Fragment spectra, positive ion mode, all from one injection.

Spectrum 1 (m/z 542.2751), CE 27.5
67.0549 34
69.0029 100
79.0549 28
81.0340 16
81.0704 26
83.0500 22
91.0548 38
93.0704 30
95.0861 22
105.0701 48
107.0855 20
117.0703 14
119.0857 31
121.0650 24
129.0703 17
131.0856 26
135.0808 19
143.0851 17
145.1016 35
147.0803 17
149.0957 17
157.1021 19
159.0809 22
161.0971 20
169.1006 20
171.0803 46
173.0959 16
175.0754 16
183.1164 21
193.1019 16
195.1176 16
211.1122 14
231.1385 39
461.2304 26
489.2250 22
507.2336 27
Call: Low-mass fragments fit 171.0803 C12H11O+, 147.0803 C10H11O+, 145.1016 C11H13+, 135.0808 C9H11O+, 131.0856 C10H11+, 129.0703 C10H9+, 121.0650 C8H9O+, 119.0857 C9H11+, 117.0703 C9H9+, 107.0855 C8H11+, 105.0701 C8H9+, 95.0861 C7H11+, 93.0704 C7H9+, 91.0548 C7H7+, 81.0704 C6H9+, 81.0340 C5H5O+. Possible markers: 91.0548 (benzyl or tropylium). No formula scored well. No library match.

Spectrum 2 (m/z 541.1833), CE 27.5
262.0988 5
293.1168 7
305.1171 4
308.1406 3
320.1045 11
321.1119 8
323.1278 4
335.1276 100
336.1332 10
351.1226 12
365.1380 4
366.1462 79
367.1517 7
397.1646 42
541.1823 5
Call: Candidate ion formulas, none certain: C30H30NaO8+ 0.44. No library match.

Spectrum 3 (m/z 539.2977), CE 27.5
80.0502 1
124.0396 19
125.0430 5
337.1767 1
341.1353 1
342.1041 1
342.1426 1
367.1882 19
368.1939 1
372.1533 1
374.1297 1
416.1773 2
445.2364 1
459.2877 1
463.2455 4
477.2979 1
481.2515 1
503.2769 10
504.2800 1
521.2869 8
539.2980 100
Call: Tentative composition C30H44NaO7+.
Peaks: 367.1882: C21H28NaO4+ loss of C9H16O3; 459.2877: C29H40NaO3+ loss of CH4O4; 463.2455: C27H36NaO5+ loss of C3H8O2; 477.2979: C29H42NaO4+ loss of CH2O3; 521.2869: C30H42NaO6+ loss of H2O; 539.2980: precursor

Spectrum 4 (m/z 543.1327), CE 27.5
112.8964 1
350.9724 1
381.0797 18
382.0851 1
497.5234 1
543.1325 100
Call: Tentative composition C21H28NaO15+.
Peaks: 381.0797: C15H18NaO10+ loss of C6H10O5; 543.1325: precursor

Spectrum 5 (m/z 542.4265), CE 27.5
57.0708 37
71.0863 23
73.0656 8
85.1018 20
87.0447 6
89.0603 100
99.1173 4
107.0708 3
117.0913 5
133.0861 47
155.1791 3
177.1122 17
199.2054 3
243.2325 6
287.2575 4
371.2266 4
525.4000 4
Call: [M+NH4]+ of C27H56O9; a weak lead is CCCCCCCCCCCOCCOCCOCCOCCOCCOCCOCCOCCO or something close to it.
Peaks: 57.0708: C4H9+; 71.0863: C5H11+; 73.0656: C4H9O+; 85.1018: C6H13+; 87.0447: C4H7O2+; 89.0603: C4H9O2+; 117.0913: C6H13O2+; 133.0861: C6H13O3+; 177.1122: C8H17O4+; 243.2325: C15H31O2+; 525.4000: C27H57O9+ loss of NH3
Candidates for C27H56O9 [M+NH4]+, with the chance of each: 61% CCCCCCCCCCCOCCOCCOCCOCCOCCOCCOCCOCCO; 39% other

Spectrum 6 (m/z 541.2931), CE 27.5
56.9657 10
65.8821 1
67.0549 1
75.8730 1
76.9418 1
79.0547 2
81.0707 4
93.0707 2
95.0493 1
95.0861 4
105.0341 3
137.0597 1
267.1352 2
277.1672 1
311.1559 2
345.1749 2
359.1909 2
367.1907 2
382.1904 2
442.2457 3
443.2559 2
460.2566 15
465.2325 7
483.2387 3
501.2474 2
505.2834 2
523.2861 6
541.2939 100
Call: Low-mass fragments fit 95.0861 C7H11+, 95.0493 C6H7O+, 79.0547 C6H7+. No formula scored well. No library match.

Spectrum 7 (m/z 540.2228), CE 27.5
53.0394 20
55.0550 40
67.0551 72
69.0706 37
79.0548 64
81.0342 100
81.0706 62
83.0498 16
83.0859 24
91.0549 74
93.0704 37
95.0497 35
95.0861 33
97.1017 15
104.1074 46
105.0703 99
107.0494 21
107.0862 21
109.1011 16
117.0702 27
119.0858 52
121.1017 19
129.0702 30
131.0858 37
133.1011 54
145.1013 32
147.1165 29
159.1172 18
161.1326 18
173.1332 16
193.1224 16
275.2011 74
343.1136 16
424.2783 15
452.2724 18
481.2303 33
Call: Low-mass fragments fit 173.1332 C13H17+, 161.1326 C12H17+, 159.1172 C12H15+, 145.1013 C11H13+, 133.1011 C10H13+, 131.0858 C10H11+, 129.0702 C10H9+, 121.1017 C9H13+, 119.0858 C9H11+, 117.0702 C9H9+, 109.1011 C8H13+, 107.0862 C8H11+, 107.0494 C7H7O+, 105.0703 C8H9+, 104.1074 C5H14NO+, 97.1017 C7H13+, 95.0861 C7H11+, 95.0497 C6H7O+, 93.0704 C7H9+, 83.0859 C6H11+, 79.0548 C6H7+. Possible markers: 104.1074 (choline). No formula scored well. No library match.

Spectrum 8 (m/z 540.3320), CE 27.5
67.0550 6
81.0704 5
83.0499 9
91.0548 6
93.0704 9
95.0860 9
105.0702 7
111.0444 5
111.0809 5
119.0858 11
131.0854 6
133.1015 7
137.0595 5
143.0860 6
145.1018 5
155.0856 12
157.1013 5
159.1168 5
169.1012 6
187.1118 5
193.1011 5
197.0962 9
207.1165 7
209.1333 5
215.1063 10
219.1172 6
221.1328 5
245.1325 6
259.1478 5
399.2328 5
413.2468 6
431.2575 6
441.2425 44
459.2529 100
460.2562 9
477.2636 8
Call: Tentative composition C32H46NO6+.
Peaks: 67.0550: C5H7+; 81.0704: C6H9+; 83.0499: C5H7O+; 91.0548: C7H7+; 93.0704: C7H9+; 95.0860: C7H11+; 105.0702: C8H9+; 111.0444: C6H7O2+; 111.0809: C7H11O+; 119.0858: C9H11+; 131.0854: C10H11+; 133.1015: C10H13+; 137.0595: C8H9O2+; 143.0860: C11H11+; 145.1018: C11H13+; 155.0856: C12H11+; 157.1013: C12H13+; 159.1168: C12H15+; 169.1012: C13H13+; 187.1118: C13H15O+; 193.1011: C15H13+; 197.0962: C14H13O+; 207.1165: C16H15+; 209.1333: C16H17+; 215.1063: C14H15O2+; 219.1172: C17H15+; 221.1328: C17H17+; 245.1325: C19H17+; 259.1478: C20H19+; 431.2575: C29H35O3+ loss of C3H11NO3; 441.2425: C30H33O3+ loss of C2H13NO3; 459.2529: C30H35O4+ loss of C2H11NO2; 477.2636: C30H37O5+ loss of C2H9NO

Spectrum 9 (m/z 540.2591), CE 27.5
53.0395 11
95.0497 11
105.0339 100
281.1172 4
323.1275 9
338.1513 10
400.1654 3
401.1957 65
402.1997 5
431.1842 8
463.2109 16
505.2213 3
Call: Ion C30H38NO8+, likely [M+NH4]+ of C30H34O8; structure open.
Peaks: 53.0395: C4H5+; 95.0497: C6H7O+; 105.0339: C7H5O+; 323.1275: C20H19O4+; 338.1513: C21H22O4+•; 401.1957: C23H29O6+ loss of C7H9NO2; 463.2109: C28H31O6+ loss of C2H7NO2
Candidates for C30H34O8 [M+NH4]+, with the chance of each: 38% Benzoylgomisin H, COc1cc2c(c(OC)c1OC)-c1c(cc(OC)c(OC)c1OC(=O)c1ccccc1)CC(C)C(C)(O)C2; 3% COc1cc2c(c(OC)c1OC)-c1c(cc(OC)c(OC)c1OC(=O)c1ccccc1)C(O)C(C)C(C)C2; 59% other

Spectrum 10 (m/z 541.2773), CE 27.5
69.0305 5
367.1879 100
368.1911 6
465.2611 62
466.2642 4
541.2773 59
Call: Tentative composition C29H42NaO8+.
Peaks: 69.0305: C2H6NaO+; 367.1879: C21H28NaO4+ loss of C8H14O4; 465.2611: C27H38NaO5+ loss of C2H4O3; 541.2773: precursor

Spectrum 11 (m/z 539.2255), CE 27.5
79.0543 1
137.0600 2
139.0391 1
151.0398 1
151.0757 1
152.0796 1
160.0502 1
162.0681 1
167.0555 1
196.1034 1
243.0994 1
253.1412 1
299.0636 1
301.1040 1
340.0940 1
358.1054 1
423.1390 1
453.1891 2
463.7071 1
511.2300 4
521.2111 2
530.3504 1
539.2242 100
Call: Low-mass fragments fit 151.0757 C9H11O2+, 139.0391 C7H7O3+, 137.0600 C8H9O2+, 79.0543 C6H7+. No formula scored well. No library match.

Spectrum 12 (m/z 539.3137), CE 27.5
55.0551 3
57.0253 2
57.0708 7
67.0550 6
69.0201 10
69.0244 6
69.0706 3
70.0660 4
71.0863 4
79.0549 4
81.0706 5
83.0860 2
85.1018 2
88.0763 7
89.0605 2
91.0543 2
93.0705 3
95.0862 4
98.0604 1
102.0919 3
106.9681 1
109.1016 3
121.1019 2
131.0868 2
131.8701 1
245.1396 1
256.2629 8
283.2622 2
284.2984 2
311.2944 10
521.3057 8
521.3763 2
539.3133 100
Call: Low-mass fragments fit 109.1016 C8H13+, 102.0919 C5H12NO+, 98.0604 C5H8NO+, 95.0862 C7H11+, 93.0705 C7H9+, 91.0543 C7H7+, 88.0763 C4H10NO+, 85.1018 C6H13+, 83.0860 C6H11+. Possible markers: 91.0543 (benzyl or tropylium). No formula scored well. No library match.

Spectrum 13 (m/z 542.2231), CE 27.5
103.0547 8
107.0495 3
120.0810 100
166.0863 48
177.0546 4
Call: Tentative composition C25H36NO12+.
Peaks: 103.0547: C8H7+; 120.0810: C8H10N+; 166.0863: C9H12NO2+; 177.0546: C10H9O3+

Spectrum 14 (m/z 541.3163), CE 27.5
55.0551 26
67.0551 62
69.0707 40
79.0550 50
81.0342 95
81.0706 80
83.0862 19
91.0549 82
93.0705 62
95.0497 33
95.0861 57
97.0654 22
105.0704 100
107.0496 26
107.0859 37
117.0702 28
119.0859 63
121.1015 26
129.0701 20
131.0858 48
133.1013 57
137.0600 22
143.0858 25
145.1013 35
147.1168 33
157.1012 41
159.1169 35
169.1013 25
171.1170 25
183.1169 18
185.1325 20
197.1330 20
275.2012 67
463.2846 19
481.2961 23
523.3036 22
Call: Tentative composition C32H45O7+.
Peaks: 55.0551: C4H7+; 67.0551: C5H7+; 69.0707: C5H9+; 79.0550: C6H7+; 81.0342: C5H5O+; 81.0706: C6H9+; 83.0862: C6H11+; 91.0549: C7H7+; 93.0705: C7H9+; 95.0497: C6H7O+; 95.0861: C7H11+; 97.0654: C6H9O+; 105.0704: C8H9+; 107.0496: C7H7O+; 107.0859: C8H11+; 117.0702: C9H9+; 119.0859: C9H11+; 121.1015: C9H13+; 129.0701: C10H9+; 131.0858: C10H11+; 133.1013: C10H13+; 137.0600: C8H9O2+; 143.0858: C11H11+; 145.1013: C11H13+; 147.1168: C11H15+; 157.1012: C12H13+; 159.1169: C12H15+; 169.1013: C13H13+; 171.1170: C13H15+; 183.1169: C14H15+; 185.1325: C14H17+; 197.1330: C15H17+; 275.2012: C18H27O2+; 463.2846: C30H39O4+ loss of C2H6O3; 481.2961: C30H41O5+ loss of C2H4O2

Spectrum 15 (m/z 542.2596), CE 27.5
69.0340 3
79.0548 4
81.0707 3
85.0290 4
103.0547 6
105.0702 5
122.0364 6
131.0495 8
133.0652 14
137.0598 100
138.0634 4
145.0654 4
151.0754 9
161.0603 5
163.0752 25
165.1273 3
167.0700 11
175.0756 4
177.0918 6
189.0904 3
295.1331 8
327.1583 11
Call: [M+NH4]+ of C26H36O11; a weak lead is Secoisolariciresinol monoglucoside, COc1cc(CC(CO)C(COC2OC(CO)C(O)C(O)C2O)Cc2ccc(O)c(OC)c2)ccc1O or something close to it.
Peaks: 103.0547: C8H7+; 105.0702: C8H9+; 131.0495: C9H7O+; 133.0652: C9H9O+; 137.0598: C8H9O2+; 151.0754: C9H11O2+; 161.0603: C10H9O2+; 163.0752: C10H11O2+; 167.0700: C9H11O3+; 177.0918: C11H13O2+; 295.1331: C19H19O3+
Candidates for C26H36O11 [M+NH4]+, with the chance of each: 22% Secoisolariciresinol monoglucoside, COc1cc(CC(CO)C(COC2OC(CO)C(O)C(O)C2O)Cc2ccc(O)c(OC)c2)ccc1O; 3% COc1cc(CC(CO)C(CO)Cc2ccc(OC3OC(CO)C(O)C(O)C3O)c(OC)c2)ccc1O; 75% other

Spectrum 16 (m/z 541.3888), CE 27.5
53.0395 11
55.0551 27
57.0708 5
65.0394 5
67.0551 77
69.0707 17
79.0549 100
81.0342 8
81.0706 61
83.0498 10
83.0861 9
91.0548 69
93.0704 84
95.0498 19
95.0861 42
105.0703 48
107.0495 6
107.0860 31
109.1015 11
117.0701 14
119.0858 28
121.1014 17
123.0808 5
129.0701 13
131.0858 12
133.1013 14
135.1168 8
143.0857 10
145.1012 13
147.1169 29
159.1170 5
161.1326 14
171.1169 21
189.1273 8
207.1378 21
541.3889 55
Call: Tentative composition C34H53O5+.
Peaks: 53.0395: C4H5+; 55.0551: C4H7+; 57.0708: C4H9+; 65.0394: C5H5+; 67.0551: C5H7+; 69.0707: C5H9+; 79.0549: C6H7+; 81.0342: C5H5O+; 81.0706: C6H9+; 83.0498: C5H7O+; 83.0861: C6H11+; 91.0548: C7H7+; 93.0704: C7H9+; 95.0498: C6H7O+; 95.0861: C7H11+; 105.0703: C8H9+; 107.0495: C7H7O+; 107.0860: C8H11+; 109.1015: C8H13+; 117.0701: C9H9+; 119.0858: C9H11+; 121.1014: C9H13+; 123.0808: C8H11O+; 129.0701: C10H9+; 131.0858: C10H11+; 133.1013: C10H13+; 135.1168: C10H15+; 143.0857: C11H11+; 145.1012: C11H13+; 147.1169: C11H15+; 159.1170: C12H15+; 161.1326: C12H17+; 171.1169: C13H15+; 189.1273: C13H17O+; 207.1378: C13H19O2+; 541.3889: precursor

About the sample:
Source given for the study: Schisandra chinensis
MS platform: Q Exactive
Project: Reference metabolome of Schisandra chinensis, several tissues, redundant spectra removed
